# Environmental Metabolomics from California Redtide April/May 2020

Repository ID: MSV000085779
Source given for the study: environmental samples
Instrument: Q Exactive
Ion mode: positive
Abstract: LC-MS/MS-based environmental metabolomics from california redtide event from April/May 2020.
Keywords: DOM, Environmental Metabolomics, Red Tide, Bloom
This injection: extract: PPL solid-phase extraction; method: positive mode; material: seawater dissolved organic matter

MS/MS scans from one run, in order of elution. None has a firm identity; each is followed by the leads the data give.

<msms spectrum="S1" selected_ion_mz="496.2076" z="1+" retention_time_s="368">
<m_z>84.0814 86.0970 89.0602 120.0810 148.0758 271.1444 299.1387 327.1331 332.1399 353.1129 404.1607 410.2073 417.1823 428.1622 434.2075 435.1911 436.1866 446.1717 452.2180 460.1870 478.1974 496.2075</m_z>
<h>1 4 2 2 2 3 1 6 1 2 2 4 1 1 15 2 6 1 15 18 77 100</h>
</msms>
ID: Ion C26H30N3O7+, likely [M+H]+ of C26H29N3O7; structure open.
Peak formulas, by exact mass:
86.0970 C5H12N+
410.2073 C23H28N3O4+ (loss of C3H2O3)
434.2075 C25H28N3O4+ (loss of CH2O3)
436.1866 C24H26N3O5+ (loss of C2H4O2)
452.2180 C25H30N3O5+ (loss of CO2)
460.1870 C26H26N3O5+ (loss of 2 H2O)
478.1974 C26H28N3O6+ (loss of H2O)
496.2075 C26H30N3O7+ precursor

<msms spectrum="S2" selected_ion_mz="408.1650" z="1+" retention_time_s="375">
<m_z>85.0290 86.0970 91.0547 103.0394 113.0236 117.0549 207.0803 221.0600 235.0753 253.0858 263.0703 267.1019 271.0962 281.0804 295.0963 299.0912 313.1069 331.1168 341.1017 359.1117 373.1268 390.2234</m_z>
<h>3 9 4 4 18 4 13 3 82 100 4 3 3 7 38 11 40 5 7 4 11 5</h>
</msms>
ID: Ion C20H26NO8+, likely [M+NH4]+ of C20H22O8; structure open.

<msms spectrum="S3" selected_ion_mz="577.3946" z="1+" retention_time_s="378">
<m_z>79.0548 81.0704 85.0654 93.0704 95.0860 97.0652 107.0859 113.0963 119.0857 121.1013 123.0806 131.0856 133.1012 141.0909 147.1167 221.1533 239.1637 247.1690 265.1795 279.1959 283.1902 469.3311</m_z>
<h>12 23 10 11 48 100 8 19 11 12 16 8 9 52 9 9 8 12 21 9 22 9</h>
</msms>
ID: Ranked ion formulas (unconfirmed): C30H57O10+ (score 0.84, explains 96%). Top candidate: [M+H]+ of C30H56O10. If C30H57O10+: main product ions: 283.1902 C16H27O4+, 279.1959 C17H27O3+, 265.1795 C16H25O3+, 247.1690 C16H23O2+, 239.1637 C14H23O3+, 221.1533 C14H21O2+, 147.1167 C11H15+, 141.0909 C8H13O2+, 131.0856 C10H11+, 119.0857 C9H11+, 113.0963 C7H13O+, 107.0859 C8H11+, 97.0652 C6H9O+, 95.0860 C7H11+, 93.0704 C7H9+, 85.0654 C5H9O+, 81.0704 C6H9+, 79.0548 C6H7+.

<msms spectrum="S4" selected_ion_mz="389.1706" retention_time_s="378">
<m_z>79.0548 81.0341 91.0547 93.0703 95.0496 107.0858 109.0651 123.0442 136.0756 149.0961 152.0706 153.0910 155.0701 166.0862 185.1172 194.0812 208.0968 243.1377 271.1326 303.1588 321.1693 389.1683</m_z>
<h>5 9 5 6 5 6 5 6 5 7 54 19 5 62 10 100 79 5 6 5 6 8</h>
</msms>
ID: Ion C20H25N2O6+, likely [M+H]+ of C20H24N2O6; structure open.
Structure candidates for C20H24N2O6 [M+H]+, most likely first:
COC(=O)CCc1c(Cc2[nH]c(C=O)c(C)c2CCC(=O)O)[nH]c(C=O)c1C, p=0.45
something else, p=0.55
Peak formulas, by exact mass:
79.0548 C6H7+
81.0341 C5H5O+
91.0547 C7H7+
93.0703 C7H9+
95.0496 C6H7O+
107.0858 C8H11+
109.0651 C7H9O+
123.0442 C7H7O2+
136.0756 C8H10NO+
149.0961 C10H13O+
152.0706 C8H10NO2+
153.0910 C9H13O2+
155.0701 C8H11O3+
166.0862 C9H12NO2+
185.1172 C10H17O3+
194.0812 C10H12NO3+
208.0968 C11H14NO3+
243.1377 C16H19O2+
271.1326 C17H19O3+
303.1588 C18H23O4+ (loss of C2H2N2O2)
321.1693 C18H25O5+ (loss of C2N2O)
389.1683 C20H25N2O6+ precursor

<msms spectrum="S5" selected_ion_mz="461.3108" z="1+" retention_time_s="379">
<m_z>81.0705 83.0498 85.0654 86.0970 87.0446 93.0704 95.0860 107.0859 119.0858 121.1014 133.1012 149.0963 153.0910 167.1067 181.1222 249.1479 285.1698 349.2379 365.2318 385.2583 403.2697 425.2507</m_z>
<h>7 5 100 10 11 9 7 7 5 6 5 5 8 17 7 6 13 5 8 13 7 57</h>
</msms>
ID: Low-mass fragments fit 149.0963 C10H13O+, 119.0858 C9H11+, 107.0859 C8H11+, 95.0860 C7H11+, 93.0704 C7H9+, 87.0446 C4H7O2+, 86.0970 C5H12N+, 85.0654 C5H9O+.

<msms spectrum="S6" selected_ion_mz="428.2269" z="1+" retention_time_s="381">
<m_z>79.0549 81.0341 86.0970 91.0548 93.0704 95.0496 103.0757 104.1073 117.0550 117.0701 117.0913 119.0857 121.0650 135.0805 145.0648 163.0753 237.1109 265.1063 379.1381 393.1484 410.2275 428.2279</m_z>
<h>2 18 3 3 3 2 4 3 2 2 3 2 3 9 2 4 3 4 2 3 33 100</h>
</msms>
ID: Low-mass fragments fit 135.0805 C9H11O+, 121.0650 C8H9O+, 119.0857 C9H11+, 117.0913 C6H13O2+, 117.0701 C9H9+, 117.0550 C5H9O3+, 104.1073 C5H14NO+, 103.0757 C5H11O2+, 95.0496 C6H7O+, 93.0704 C7H9+, 91.0548 C7H7+.

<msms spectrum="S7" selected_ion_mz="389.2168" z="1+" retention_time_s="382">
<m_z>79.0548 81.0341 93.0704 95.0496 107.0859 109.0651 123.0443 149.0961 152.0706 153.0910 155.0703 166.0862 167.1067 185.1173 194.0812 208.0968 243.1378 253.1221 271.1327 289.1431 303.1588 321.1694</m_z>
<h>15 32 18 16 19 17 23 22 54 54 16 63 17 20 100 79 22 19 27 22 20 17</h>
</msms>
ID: Low-mass fragments fit 155.0703 C8H11O3+, 152.0706 C8H10NO2+, 149.0961 C10H13O+, 123.0443 C7H7O2+, 109.0651 C7H9O+, 107.0859 C8H11+, 95.0496 C6H7O+, 93.0704 C7H9+.

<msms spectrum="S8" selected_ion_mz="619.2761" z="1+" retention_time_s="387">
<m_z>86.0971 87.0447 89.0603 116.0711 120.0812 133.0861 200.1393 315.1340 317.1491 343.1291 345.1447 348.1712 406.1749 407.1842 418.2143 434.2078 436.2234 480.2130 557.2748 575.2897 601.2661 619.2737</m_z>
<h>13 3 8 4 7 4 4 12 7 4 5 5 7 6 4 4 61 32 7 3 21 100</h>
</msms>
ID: Ion C33H39N4O8+, likely [M+H]+ of C33H38N4O8; structure open.
Peak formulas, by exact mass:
86.0971 C5H12N+
87.0447 C4H7O2+
116.0711 C5H10NO2+
120.0812 C8H10N+
200.1393 C9H18N3O2+
315.1340 C17H19N2O4+
317.1491 C17H21N2O4+
343.1291 C18H19N2O5+
345.1447 C18H21N2O5+
348.1712 C21H22N3O2+
406.1749 C20H26N2O7+•
434.2078 C25H28N3O4+
436.2234 C25H30N3O4+
480.2130 C26H30N3O6+
601.2661 C33H37N4O7+ (loss of H2O)
619.2737 C33H39N4O8+ precursor

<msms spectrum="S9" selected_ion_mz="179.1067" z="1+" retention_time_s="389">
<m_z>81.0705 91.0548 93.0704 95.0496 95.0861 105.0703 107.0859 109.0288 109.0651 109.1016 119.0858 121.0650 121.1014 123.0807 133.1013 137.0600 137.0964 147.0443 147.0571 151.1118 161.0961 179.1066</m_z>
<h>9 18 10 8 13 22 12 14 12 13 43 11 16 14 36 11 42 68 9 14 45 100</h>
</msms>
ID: Ion formula C11H15O2+; adduct and structure open.
Peak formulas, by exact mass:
81.0705 C6H9+ (loss of C5H6O2)
91.0548 C7H7+ (loss of C4H8O2)
93.0704 C7H9+ (loss of C4H6O2)
95.0496 C6H7O+ (loss of C5H8O)
95.0861 C7H11+ (loss of C4H4O2)
105.0703 C8H9+ (loss of C3H6O2)
107.0859 C8H11+ (loss of C3H4O2)
109.0288 C6H5O2+ (loss of C5H10)
109.0651 C7H9O+ (loss of C4H6O)
109.1016 C8H13+ (loss of C3H2O2)
119.0858 C9H11+ (loss of C2H4O2)
121.0650 C8H9O+ (loss of C3H6O)
137.0600 C8H9O2+ (loss of C3H6)
137.0964 C9H13O+ (loss of C2H2O)
151.1118 C10H15O+ (loss of CO)
161.0961 C11H13O+ (loss of H2O)
179.1066 C11H15O2+ precursor

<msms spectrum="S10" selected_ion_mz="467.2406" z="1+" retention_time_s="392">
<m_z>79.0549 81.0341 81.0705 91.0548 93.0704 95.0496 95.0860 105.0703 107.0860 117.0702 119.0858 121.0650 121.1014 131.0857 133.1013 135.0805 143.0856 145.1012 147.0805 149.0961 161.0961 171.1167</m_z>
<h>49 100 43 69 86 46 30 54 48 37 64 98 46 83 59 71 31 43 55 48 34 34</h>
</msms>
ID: Ion formula probably C21H40O9P+. This ion alone may not settle the call.
Peak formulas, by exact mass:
79.0549 C6H7+
81.0341 C5H5O+
81.0705 C6H9+
91.0548 C7H7+
93.0704 C7H9+
95.0496 C6H7O+
95.0860 C7H11+
105.0703 C8H9+
107.0860 C8H11+
117.0702 C9H9+
119.0858 C9H11+
121.0650 C8H9O+
131.0857 C10H11+
135.0805 C9H11O+
143.0856 C11H11+
147.0805 C10H11O+
149.0961 C10H13O+
161.0961 C11H13O+
171.1167 C13H15+

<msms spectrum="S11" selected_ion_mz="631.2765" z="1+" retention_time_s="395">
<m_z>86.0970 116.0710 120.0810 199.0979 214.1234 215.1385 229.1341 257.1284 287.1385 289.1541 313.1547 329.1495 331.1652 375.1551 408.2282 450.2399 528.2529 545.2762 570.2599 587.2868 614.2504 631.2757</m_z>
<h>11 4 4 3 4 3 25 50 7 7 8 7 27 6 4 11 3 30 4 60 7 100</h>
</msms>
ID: Losses from the precursor: NH3 to 614.2504, CO2 to 587.2868, C3H2O3 to 545.2762. Low-mass fragments fit 120.0810 C8H10N+, 116.0710 C5H10NO2+, 86.0970 C5H12N+.

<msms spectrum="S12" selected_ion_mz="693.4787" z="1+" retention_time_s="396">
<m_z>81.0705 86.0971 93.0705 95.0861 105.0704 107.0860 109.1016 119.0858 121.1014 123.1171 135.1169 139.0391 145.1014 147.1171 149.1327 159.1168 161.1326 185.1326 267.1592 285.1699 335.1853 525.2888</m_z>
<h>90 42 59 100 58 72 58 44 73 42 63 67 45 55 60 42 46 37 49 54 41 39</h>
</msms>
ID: Low-mass fragments fit 161.1326 C12H17+, 159.1168 C12H15+, 149.1327 C11H17+, 147.1171 C11H15+, 139.0391 C7H7O3+, 135.1169 C10H15+, 123.1171 C9H15+, 119.0858 C9H11+, 109.1016 C8H13+, 107.0860 C8H11+, 105.0704 C8H9+, 95.0861 C7H11+.

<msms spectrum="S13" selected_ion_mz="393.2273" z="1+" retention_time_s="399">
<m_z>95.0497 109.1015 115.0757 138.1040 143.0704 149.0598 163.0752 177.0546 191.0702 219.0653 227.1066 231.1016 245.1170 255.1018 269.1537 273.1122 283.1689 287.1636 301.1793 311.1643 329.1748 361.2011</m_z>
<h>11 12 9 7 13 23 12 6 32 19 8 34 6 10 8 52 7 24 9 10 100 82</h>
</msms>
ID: Ion C22H33O6+, likely [M+H]+ of C22H32O6; structure open.
Peak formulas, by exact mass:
95.0497 C6H7O+
109.1015 C8H13+
115.0757 C6H11O2+
143.0704 C7H11O3+
149.0598 C9H9O2+
163.0752 C10H11O2+
177.0546 C10H9O3+
191.0702 C11H11O3+
219.0653 C12H11O4+
231.1016 C14H15O3+
245.1170 C15H17O3+
283.1689 C19H23O2+
311.1643 C20H23O3+ (loss of C2H10O3)
329.1748 C20H25O4+ (loss of C2H8O2)
361.2011 C21H29O5+ (loss of CH4O)

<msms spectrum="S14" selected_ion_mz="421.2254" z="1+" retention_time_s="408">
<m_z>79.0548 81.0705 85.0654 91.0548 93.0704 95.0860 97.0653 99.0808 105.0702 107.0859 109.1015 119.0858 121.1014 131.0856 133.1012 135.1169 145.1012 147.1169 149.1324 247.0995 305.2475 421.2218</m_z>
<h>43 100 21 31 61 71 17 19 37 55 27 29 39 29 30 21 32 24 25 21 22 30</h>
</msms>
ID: Low-mass fragments fit 149.1324 C11H17+, 147.1169 C11H15+, 135.1169 C10H15+, 131.0856 C10H11+, 119.0858 C9H11+, 109.1015 C8H13+, 107.0859 C8H11+, 105.0702 C8H9+, 99.0808 C6H11O+, 97.0653 C6H9O+, 95.0860 C7H11+, 93.0704 C7H9+, 91.0548 C7H7+, 85.0654 C5H9O+, 81.0705 C6H9+, 79.0548 C6H7+. Ranked ion formulas (unconfirmed): C20H37O7S+ (score 0.30, explains 92%).

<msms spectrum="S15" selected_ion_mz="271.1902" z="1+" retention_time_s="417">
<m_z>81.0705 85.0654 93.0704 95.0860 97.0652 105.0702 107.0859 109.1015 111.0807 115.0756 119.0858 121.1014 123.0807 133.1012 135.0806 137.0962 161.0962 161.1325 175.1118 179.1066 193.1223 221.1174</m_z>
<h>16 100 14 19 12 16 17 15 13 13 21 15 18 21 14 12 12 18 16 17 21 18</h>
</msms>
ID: Ion C15H27O4+, likely [M+H]+ of C15H26O4; structure open.
Peak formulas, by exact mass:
81.0705 C6H9+
85.0654 C5H9O+
93.0704 C7H9+
95.0860 C7H11+
97.0652 C6H9O+
105.0702 C8H9+
107.0859 C8H11+
109.1015 C8H13+
111.0807 C7H11O+
115.0756 C6H11O2+
119.0858 C9H11+
135.0806 C9H11O+
137.0962 C9H13O+
161.1325 C12H17+
175.1118 C12H15O+ (loss of C3H12O3)
193.1223 C12H17O2+ (loss of C3H10O2)

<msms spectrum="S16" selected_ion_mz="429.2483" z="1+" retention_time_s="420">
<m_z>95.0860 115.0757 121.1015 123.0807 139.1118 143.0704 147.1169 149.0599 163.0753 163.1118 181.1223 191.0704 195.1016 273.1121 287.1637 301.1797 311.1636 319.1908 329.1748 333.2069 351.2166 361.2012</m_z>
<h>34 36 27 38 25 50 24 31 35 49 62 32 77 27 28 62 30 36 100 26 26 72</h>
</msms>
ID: Low-mass fragments fit 163.1118 C11H15O+, 147.1169 C11H15+, 143.0704 C7H11O3+, 139.1118 C9H15O+, 115.0757 C6H11O2+, 95.0860 C7H11+.

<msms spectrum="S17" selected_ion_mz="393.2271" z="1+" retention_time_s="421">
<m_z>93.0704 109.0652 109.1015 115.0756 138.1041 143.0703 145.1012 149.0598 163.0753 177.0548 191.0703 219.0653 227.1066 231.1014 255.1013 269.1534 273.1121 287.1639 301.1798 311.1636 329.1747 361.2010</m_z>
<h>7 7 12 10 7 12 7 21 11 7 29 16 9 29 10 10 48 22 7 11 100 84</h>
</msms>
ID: Ion C22H33O6+, likely [M+H]+ of C22H32O6; structure open.
Peak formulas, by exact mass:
93.0704 C7H9+
109.0652 C7H9O+
109.1015 C8H13+
115.0756 C6H11O2+
143.0703 C7H11O3+
149.0598 C9H9O2+
163.0753 C10H11O2+
177.0548 C10H9O3+
191.0703 C11H11O3+
219.0653 C12H11O4+
231.1014 C14H15O3+
287.1639 C18H23O3+
301.1798 C19H25O3+ (loss of C3H8O3)
329.1747 C20H25O4+ (loss of C2H8O2)
361.2010 C21H29O5+ (loss of CH4O)

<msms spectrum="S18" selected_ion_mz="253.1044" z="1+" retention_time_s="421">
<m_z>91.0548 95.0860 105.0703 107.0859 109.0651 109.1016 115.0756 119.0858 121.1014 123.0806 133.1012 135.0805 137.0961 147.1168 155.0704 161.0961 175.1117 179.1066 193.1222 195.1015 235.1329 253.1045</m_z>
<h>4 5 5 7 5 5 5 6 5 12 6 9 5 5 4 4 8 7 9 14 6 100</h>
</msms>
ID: Ion formula probably C11H18NaO5+.
Peak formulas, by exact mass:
91.0548 C7H7+
95.0860 C7H11+
105.0703 C8H9+
107.0859 C8H11+
109.0651 C7H9O+
109.1016 C8H13+
115.0756 C6H11O2+
119.0858 C9H11+
135.0805 C9H11O+
137.0961 C9H13O+
155.0704 C8H11O3+ (loss of C3H7NaO2)
161.0961 C11H13O+ (loss of H5NaO4)
179.1066 C11H15O2+ (loss of H3NaO3)
195.1015 C11H15O3+ (loss of H3NaO2)
253.1045 C11H18NaO5+ precursor

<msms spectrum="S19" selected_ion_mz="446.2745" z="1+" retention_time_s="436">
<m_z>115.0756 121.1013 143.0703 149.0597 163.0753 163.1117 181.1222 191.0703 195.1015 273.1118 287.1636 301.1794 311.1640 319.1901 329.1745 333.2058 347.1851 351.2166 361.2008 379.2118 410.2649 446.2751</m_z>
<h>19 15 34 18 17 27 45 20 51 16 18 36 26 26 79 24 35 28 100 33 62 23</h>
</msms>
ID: Ion C22H40NO8+, likely [M+NH4]+ of C22H36O8; structure open.
Peak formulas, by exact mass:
115.0756 C6H11O2+
143.0703 C7H11O3+
149.0597 C9H9O2+
163.0753 C10H11O2+
163.1117 C11H15O+
181.1222 C11H17O2+
191.0703 C11H11O3+
195.1015 C11H15O3+
301.1794 C19H25O3+
319.1901 C19H27O4+
329.1745 C20H25O4+
333.2058 C20H29O4+
347.1851 C20H27O5+ (loss of C2H13NO3)
351.2166 C20H31O5+ (loss of C2H9NO3)
361.2008 C21H29O5+ (loss of CH11NO3)
379.2118 C21H31O6+ (loss of CH9NO2)
446.2751 C22H40NO8+ precursor

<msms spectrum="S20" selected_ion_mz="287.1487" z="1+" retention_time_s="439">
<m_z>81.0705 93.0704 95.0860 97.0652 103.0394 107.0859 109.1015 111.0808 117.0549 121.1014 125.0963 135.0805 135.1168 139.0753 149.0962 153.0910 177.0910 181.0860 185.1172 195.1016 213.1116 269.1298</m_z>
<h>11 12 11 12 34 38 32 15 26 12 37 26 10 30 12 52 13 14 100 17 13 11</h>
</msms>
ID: Ion C14H23O6+, likely [M+H]+ of C14H22O6; structure open.
Peak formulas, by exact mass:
81.0705 C6H9+
93.0704 C7H9+
95.0860 C7H11+
97.0652 C6H9O+
103.0394 C4H7O3+
107.0859 C8H11+
109.1015 C8H13+
111.0808 C7H11O+
117.0549 C5H9O3+
125.0963 C8H13O+
135.0805 C9H11O+
135.1168 C10H15+
139.0753 C8H11O2+
149.0962 C10H13O+
153.0910 C9H13O2+
177.0910 C11H13O2+
181.0860 C10H13O3+
185.1172 C10H17O3+
195.1016 C11H15O3+ (loss of C3H8O3)
213.1116 C11H17O4+ (loss of C3H6O2)

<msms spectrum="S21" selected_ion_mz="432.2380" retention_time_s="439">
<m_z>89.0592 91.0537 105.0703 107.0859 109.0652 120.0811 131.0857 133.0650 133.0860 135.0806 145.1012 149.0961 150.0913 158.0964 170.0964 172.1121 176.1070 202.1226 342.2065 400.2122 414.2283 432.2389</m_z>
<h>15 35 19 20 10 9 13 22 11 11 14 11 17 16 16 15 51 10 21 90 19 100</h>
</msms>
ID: Ion C24H34NO6+, likely [M+H]+ of C24H33NO6; structure open.
Peak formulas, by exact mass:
91.0537 C7H7+
105.0703 C8H9+
107.0859 C8H11+
109.0652 C7H9O+
120.0811 C8H10N+
131.0857 C10H11+
133.0650 C9H9O+
135.0806 C9H11O+
149.0961 C10H13O+
150.0913 C9H12NO+
158.0964 C11H12N+
170.0964 C12H12N+
172.1121 C12H14N+
176.1070 C11H14NO+
202.1226 C13H16NO+
342.2065 C21H28NO3+ (loss of C3H6O3)
400.2122 C23H30NO5+ (loss of CH4O)
414.2283 C24H32NO5+ (loss of H2O)
432.2389 C24H34NO6+ precursor

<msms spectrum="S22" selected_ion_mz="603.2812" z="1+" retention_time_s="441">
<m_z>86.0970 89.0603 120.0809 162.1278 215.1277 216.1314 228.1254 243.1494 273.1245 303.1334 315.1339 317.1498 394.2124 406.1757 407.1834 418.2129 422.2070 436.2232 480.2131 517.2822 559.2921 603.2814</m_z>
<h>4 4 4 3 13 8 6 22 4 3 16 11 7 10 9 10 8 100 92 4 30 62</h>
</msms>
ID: Tentatively C=CC1=C(C)C(=O)NC1Cc1[nH]c(Cc2[nH]c3c(c2C)C(=O)C(=O)C3=C2NC(C(=O)O)C(C)C2CCC(=O)O)c(CC)c1C or a related isomer (C33H38N4O7, [M+H]+).
Structure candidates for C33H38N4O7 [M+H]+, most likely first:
C=CC1=C(C)C(=O)NC1Cc1[nH]c(Cc2[nH]c3c(c2C)C(=O)C(=O)C3=C2NC(C(=O)O)C(C)C2CCC(=O)O)c(CC)c1C, p=0.19
C=CC1=C(C)C(CC2=NC(=C3c4[nH]c(CC5NC(=O)C(C)=C5CC)c(C)c4C(=O)C3C(=O)O)C(CCC(=O)O)C2C)NC1=O, p=0.06
something else, p=0.75
Peak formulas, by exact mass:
86.0970 C5H12N+
120.0809 C8H10N+
215.1277 C11H19O4+
243.1494 C15H19N2O+
273.1245 C15H17N2O3+
315.1339 C17H19N2O4+
317.1498 C17H21N2O4+
394.2124 C23H28N3O3+
406.1757 C23H24N3O4+
418.2129 C25H28N3O3+
422.2070 C24H28N3O4+
436.2232 C25H30N3O4+
480.2131 C26H30N3O6+
559.2921 C32H39N4O5+ (loss of CO2)
603.2814 C33H39N4O7+ precursor
